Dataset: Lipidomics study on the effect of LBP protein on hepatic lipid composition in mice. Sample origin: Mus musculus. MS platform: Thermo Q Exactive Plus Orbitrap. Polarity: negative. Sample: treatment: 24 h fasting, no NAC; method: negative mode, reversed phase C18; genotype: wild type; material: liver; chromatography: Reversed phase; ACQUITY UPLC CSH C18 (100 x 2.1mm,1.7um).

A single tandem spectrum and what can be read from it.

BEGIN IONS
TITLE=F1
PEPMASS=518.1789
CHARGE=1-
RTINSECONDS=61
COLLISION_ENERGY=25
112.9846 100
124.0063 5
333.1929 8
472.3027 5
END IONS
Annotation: Tentative composition C19H33N3NaO10S-. This ion alone may not settle the call. Estimated probability 0.57.
Peak assignments: 124.0063 = C2H6NO3S-; 112.9846 = C2H2NaO4-
